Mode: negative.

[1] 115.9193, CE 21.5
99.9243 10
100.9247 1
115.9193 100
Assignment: Likely inorganic or metal-containing ion. A better scan would help confirm this. Estimated probability 0.78. Retention 203 s.

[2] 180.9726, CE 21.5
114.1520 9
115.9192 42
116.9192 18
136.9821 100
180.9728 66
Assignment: Likely inorganic or metal-containing ion. Estimated probability 0.80. Retention 203 s.

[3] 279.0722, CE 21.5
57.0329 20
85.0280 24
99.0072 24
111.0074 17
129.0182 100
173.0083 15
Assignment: The ion is C10H15O9-. Retention 204 s.

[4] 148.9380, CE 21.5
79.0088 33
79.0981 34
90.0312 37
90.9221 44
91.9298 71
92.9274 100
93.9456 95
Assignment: Likely inorganic or metal-containing ion. Estimated probability 0.80. The spectrum may be mixed. Retention 204 s.

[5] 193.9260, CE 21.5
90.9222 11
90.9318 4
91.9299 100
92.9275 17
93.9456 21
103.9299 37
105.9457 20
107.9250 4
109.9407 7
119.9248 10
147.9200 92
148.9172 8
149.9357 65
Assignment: Likely inorganic or metal-containing ion. Estimated probability 0.80. Retention 205 s.

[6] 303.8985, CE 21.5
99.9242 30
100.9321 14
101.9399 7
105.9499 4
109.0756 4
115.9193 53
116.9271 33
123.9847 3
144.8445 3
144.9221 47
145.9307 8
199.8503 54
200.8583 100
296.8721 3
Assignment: Likely inorganic or metal-containing ion. Estimated probability 0.80. Retention 205 s.

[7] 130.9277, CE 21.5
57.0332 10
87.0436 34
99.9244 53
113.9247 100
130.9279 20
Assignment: Likely inorganic or metal-containing ion. Estimated probability 0.80. The spectrum may be mixed. Retention 207 s.

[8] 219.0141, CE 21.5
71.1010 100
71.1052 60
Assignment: Likely inorganic or metal-containing ion. A better scan would help confirm this. Estimated probability 0.78. The spectrum may be mixed. Retention 207 s.

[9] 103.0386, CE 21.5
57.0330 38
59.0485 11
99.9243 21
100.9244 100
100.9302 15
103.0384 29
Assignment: Precursor loses CH2O2 to 57.0330. No formula scored well. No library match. The spectrum may be mixed. Retention 207 s.

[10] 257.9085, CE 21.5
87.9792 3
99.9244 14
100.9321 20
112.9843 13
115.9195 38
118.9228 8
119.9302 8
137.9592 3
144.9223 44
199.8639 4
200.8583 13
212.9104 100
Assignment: Likely inorganic or metal-containing ion. Estimated probability 0.80. Retention 210 s.

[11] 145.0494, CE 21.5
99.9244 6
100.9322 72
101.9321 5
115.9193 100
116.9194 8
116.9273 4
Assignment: Likely inorganic or metal-containing ion. Estimated probability 0.80. The spectrum may be mixed. Retention 211 s.

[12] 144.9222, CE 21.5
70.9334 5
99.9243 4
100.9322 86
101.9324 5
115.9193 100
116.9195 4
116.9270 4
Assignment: Likely inorganic or metal-containing ion. Estimated probability 0.80. Retention 213 s.

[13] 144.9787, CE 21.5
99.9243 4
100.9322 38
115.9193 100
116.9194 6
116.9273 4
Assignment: Likely inorganic or metal-containing ion. Estimated probability 0.80. The spectrum may be mixed. Retention 213 s.

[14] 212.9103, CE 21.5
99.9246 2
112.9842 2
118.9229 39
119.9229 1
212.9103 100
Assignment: Likely inorganic or metal-containing ion. Estimated probability 0.80. Retention 213 s.

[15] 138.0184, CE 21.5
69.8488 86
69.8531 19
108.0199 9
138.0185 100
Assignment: Likely inorganic or metal-containing ion. A better scan would help confirm this. Estimated probability 0.78. Retention 214 s.

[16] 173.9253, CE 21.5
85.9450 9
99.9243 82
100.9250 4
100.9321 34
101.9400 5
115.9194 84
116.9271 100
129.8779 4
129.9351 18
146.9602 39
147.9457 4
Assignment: Likely inorganic or metal-containing ion. Estimated probability 0.80. Retention 215 s.

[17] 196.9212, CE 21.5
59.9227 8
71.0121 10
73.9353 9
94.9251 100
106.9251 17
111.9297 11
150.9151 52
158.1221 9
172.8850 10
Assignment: Likely inorganic or metal-containing ion. A better scan would help confirm this. Estimated probability 0.78. Retention 217 s.

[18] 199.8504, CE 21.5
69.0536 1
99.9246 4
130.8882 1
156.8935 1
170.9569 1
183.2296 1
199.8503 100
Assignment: Likely inorganic or metal-containing ion. Estimated probability 0.65. Retention 217 s.

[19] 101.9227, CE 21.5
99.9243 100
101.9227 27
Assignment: Likely inorganic or metal-containing ion. A better scan would help confirm this. Estimated probability 0.78. The spectrum may be mixed. Retention 218 s.

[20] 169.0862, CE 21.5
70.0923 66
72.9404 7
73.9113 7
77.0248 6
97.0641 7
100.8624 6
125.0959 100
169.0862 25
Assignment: Precursor loses CO2 to 125.0959. No formula scored well. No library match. Retention 219 s.

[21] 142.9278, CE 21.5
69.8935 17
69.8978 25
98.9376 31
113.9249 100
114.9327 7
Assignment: Likely inorganic or metal-containing ion. Estimated probability 0.80. Retention 219 s.

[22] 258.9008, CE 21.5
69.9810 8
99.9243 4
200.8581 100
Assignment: Likely inorganic or metal-containing ion. A better scan would help confirm this. Estimated probability 0.78. Retention 220 s.

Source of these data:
Organism or sample type: Solanum lycopersicum
Acquired on: Thermo Q Exactive Plus Orbitrap
Preparation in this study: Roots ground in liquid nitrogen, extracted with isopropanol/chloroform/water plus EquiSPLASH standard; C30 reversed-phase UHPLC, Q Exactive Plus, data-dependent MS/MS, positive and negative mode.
Run details: method: C30 reversed phase, negative mode; material: roots; strain: Moneymaker; treatment: hypoxia (48 h waterlogging); extract: isopropanol/chloroform/methanol lipid extraction
Data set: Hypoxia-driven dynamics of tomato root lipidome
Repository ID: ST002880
